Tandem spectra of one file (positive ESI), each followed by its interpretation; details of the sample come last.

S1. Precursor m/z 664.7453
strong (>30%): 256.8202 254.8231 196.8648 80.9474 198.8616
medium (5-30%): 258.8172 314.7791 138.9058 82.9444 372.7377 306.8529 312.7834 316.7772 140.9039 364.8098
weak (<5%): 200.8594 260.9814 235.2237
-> Reads as inorganic or metal-containing ion. Estimated probability 0.80. Retention 35 s.

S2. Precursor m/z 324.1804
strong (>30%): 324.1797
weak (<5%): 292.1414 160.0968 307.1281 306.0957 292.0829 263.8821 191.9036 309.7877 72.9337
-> Ion formula probably C17H26NO5+. This spectrum alone may not be enough to confirm it. Retention 43 s.

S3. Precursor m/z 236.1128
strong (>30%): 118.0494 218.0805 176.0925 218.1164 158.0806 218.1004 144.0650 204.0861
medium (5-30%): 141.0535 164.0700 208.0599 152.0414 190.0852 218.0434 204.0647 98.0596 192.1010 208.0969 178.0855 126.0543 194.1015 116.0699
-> Composition C9H18NO6+; not identified further. A better scan would help confirm this. Retention 52 s.

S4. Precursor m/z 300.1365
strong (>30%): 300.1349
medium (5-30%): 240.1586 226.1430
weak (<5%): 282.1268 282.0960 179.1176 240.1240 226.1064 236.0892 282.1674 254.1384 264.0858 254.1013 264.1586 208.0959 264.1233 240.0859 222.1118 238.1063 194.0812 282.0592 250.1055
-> Mass differences fit HCl to 264.1586. Formula: undetermined. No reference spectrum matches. Retention 104 s.

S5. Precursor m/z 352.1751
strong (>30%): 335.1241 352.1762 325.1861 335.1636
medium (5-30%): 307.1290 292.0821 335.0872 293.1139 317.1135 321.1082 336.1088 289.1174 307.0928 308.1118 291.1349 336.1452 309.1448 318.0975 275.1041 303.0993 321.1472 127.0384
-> Reads as metal adduct ion. Estimated probability 0.83. Retention 149 s.

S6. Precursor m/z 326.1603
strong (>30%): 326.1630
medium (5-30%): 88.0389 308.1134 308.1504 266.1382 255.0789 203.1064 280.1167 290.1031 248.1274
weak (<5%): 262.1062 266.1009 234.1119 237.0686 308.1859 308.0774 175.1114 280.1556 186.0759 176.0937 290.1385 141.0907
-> Mass differences fit 2 H2O to 290.1385, C2H6O to 280.1167, C2H4O2 to 266.1382. Low-mass fragments fit 141.0907 C8H13O2+, 88.0389 C3H6NO2+. Formula: undetermined. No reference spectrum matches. Retention 153 s.

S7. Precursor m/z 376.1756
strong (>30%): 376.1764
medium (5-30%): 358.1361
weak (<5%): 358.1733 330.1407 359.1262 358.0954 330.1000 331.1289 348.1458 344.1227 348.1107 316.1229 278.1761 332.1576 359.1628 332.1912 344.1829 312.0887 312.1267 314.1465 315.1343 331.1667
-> Formula: undetermined. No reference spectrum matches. Retention 154 s.

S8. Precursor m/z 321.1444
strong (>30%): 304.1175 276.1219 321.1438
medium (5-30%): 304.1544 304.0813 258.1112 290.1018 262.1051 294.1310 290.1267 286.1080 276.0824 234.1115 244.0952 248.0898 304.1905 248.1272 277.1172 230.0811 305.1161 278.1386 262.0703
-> Ion formula probably C16H21N2O5+. Estimated probability 0.65. Retention 183 s.
Assigned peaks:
  m/z 230.0811 C13H12NO3+ (loss of C3H9NO2)
  m/z 234.1115 C13H16NO3+ (loss of C3H5NO2)
  m/z 244.0952 C14H14NO3+ (loss of C2H7NO2)
  m/z 248.1272 C14H18NO3+ (loss of C2H3NO2)
  m/z 258.1112 C15H16NO3+ (loss of CH5NO2)
  m/z 262.0703 C13H12NO5+ (loss of C3H9N)
  m/z 276.1219 C15H18NO4+ (loss of CH3NO)
  m/z 277.1172 C14H17N2O4+ (loss of C2H4O)
  m/z 278.1386 C15H20NO4+ (loss of HNCO)
  m/z 290.1018 C15H16NO5+ (loss of CH5N)
  m/z 304.1175 C16H18NO5+ (loss of NH3)
  m/z 321.1438 C16H21N2O5+ (precursor)

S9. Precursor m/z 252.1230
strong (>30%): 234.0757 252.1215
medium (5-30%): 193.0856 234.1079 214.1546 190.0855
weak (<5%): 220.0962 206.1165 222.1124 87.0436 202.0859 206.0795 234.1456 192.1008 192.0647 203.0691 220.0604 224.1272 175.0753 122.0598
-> Ion formula probably C13H18NO4+. Retention 212 s.

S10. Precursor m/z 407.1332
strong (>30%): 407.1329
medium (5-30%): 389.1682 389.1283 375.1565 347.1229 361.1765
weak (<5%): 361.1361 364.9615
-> Ion formula probably C20H23O9+. Another ion of the same compound would help confirm this. Retention 214 s.

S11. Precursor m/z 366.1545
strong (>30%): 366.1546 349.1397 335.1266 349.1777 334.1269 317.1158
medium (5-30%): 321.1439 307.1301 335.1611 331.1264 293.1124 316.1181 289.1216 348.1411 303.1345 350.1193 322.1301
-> Ion formula probably C18H24NO7+. This spectrum alone may not be enough to confirm it. Retention 216 s.

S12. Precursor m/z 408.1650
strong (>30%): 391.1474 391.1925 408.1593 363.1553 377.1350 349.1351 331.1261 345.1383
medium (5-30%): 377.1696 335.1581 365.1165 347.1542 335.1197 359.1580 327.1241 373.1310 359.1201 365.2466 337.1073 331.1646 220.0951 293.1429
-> Ion formula probably C20H26NO8+. Another ion of the same compound would help confirm this. Retention 223 s.

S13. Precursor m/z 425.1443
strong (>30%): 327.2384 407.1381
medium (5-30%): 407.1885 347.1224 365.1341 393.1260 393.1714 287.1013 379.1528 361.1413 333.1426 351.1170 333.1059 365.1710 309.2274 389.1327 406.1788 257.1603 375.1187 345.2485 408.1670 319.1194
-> Formula: undetermined. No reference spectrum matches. Retention 225 s.

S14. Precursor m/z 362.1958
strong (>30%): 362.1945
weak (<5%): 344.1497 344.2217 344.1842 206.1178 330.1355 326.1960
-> Ion formula probably C20H28NO5+. Retention 247 s.

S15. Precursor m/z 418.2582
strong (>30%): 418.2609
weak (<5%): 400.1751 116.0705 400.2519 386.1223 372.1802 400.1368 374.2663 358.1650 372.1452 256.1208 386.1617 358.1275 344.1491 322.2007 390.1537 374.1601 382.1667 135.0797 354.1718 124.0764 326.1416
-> Mass differences fit CO2 to 374.2663. Low-mass fragments fit 135.0797 C9H11O+, 116.0705 C5H10NO2+. Formula: undetermined. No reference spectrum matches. Retention 285 s.

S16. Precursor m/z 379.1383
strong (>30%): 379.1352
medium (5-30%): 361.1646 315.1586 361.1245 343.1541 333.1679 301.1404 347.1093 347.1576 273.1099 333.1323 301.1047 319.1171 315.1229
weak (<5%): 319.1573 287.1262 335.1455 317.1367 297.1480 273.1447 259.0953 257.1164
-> Ion formula probably C19H23O8+. This spectrum alone may not be enough to confirm it. Retention 303 s.

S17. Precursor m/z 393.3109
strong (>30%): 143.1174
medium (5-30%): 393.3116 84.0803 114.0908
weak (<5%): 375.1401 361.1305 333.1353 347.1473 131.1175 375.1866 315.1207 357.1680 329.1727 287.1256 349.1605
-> Low-mass fragments fit 143.1174 C7H15N2O+, 114.0908 C6H12NO+, 84.0803 C5H10N+. Tentative formulas, best first: C23H41N2O3+, score 0.36. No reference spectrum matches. Retention 312 s.

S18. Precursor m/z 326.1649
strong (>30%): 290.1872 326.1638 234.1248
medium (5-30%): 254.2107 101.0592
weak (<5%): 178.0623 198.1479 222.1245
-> Mass differences fit HCl to 290.1872. Low-mass fragments fit 101.0592 C5H9O2+. Formula: undetermined. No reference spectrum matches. Retention 345 s.

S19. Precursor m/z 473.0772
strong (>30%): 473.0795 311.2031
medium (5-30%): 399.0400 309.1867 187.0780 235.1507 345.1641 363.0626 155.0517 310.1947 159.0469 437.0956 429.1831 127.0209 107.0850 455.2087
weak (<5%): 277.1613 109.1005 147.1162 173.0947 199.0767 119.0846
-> Low-mass fragments fit 147.1162 C11H15+, 109.1005 C8H13+, 107.0850 C8H11+. Formula: undetermined. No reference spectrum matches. Retention 392 s.

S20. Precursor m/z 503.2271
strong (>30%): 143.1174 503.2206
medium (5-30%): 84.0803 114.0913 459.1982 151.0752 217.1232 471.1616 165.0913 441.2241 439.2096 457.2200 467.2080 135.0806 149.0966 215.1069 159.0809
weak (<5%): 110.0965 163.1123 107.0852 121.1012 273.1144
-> Low-mass fragments fit 151.0752 C9H11O2+, 143.1174 C7H15N2O+, 114.0913 C6H12NO+, 84.0803 C5H10N+. Formula: undetermined. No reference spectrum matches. Retention 394 s.

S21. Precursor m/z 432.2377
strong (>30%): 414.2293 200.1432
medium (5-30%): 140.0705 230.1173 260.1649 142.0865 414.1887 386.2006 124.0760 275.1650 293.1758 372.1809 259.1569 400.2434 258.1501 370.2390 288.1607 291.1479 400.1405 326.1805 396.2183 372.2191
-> Low-mass fragments fit 140.0705 C7H10NO2+. Formula: undetermined. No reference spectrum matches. Retention 408 s.

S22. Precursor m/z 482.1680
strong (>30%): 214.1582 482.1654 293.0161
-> Tentative formulas, best first: C26H25N3NaO5+, score 0.17; C21H29N3O8P+, score 0.14. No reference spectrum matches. Retention 433 s.

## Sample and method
Source given for the study: environmental samples
Mass spectrometer: LTQ Orbitrap Elite
Study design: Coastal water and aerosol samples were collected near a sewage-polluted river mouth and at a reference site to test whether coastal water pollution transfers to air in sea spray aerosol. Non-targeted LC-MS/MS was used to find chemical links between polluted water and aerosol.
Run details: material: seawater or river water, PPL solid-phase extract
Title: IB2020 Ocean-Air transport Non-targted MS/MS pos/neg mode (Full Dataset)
